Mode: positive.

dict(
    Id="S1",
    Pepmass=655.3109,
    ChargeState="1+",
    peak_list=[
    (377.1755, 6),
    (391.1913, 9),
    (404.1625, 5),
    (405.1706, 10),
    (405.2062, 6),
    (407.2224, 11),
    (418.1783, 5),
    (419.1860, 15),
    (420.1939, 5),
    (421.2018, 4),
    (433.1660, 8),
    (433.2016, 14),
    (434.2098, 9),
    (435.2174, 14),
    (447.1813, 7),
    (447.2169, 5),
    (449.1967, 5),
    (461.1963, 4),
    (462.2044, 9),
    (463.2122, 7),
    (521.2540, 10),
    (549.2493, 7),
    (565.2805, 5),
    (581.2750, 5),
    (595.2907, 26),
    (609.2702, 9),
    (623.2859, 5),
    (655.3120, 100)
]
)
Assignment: Ion C37H43N4O7+, likely [M+H]+ of C37H42N4O7; structure open. Class: Tetrapyrroles and derivatives. Eluted at 981 s.
Annotated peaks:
- 377.1755 C24H25O4+
- 391.1913 C25H27O4+
- 404.1625 C23H22N3O4+
- 407.2224 C26H31O4+
- 418.1783 C24H24N3O4+
- 419.1860 C26H27O5+
- 420.1939 C24H26N3O4+
- 421.2018 C26H29O5+
- 433.2016 C27H29O5+
- 434.2098 C25H28N3O4+
- 435.2174 C27H31O5+
- 447.2169 C28H31O5+
- 449.1967 C27H29O6+
- 461.1963 C28H29O6+
- 462.2044 C26H28N3O5+
- 463.2122 C28H31O6+
- 521.2540 C31H37O7+
- 609.2702 C35H37N4O6+ (loss of C2H6O)
- 623.2859 C36H39N4O6+ (loss of CH4O)
- 655.3120 C37H43N4O7+ (precursor)

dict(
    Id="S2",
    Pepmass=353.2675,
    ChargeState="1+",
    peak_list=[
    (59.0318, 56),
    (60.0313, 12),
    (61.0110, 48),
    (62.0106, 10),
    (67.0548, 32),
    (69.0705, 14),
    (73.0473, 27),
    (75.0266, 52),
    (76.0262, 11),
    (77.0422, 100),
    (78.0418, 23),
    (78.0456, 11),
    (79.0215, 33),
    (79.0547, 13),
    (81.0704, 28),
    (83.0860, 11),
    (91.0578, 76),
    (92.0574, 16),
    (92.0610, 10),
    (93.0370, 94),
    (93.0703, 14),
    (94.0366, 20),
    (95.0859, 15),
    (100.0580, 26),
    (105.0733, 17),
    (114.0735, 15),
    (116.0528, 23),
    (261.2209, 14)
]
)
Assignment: The ion is C21H37O4+. This scan alone may not settle the call. Some main peaks are unassigned, so the spectrum may be mixed. Eluted at 983 s.

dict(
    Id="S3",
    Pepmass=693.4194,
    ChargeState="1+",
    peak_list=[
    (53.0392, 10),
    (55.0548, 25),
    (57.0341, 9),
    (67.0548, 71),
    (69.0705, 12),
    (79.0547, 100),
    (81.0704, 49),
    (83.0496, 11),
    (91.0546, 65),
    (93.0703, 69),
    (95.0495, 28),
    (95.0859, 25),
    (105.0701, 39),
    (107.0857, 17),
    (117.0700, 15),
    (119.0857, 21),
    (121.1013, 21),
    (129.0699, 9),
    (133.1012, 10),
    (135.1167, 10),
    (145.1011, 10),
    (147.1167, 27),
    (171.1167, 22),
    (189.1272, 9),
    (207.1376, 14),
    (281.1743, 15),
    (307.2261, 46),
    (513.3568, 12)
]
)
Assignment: Tentative composition C38H61O11+. Eluted at 984 s.
Annotated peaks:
- 53.0392 C4H5+
- 55.0548 C4H7+
- 57.0341 C3H5O+
- 67.0548 C5H7+
- 69.0705 C5H9+
- 79.0547 C6H7+
- 81.0704 C6H9+
- 83.0496 C5H7O+
- 91.0546 C7H7+
- 93.0703 C7H9+
- 95.0495 C6H7O+
- 95.0859 C7H11+
- 105.0701 C8H9+
- 107.0857 C8H11+
- 117.0700 C9H9+
- 119.0857 C9H11+
- 121.1013 C9H13+
- 129.0699 C10H9+
- 133.1012 C10H13+
- 135.1167 C10H15+
- 145.1011 C11H13+
- 147.1167 C11H15+
- 171.1167 C13H15+
- 189.1272 C13H17O+

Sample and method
Source: Arabidopsis thaliana
MS platform: Q Exactive
Preparation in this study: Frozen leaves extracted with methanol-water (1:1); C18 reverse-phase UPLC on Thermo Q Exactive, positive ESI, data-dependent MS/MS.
Run details: extract: methanol-water (1:1); genotype: sulfotransferase 2a mutant; treatment: wounding; method: C18 reverse phase, positive ESI, Q Exactive; material: leaves; time: 3 h after wounding; setting: far-red enriched light
Project: Athaliana WT mutant 0-6h positive mode
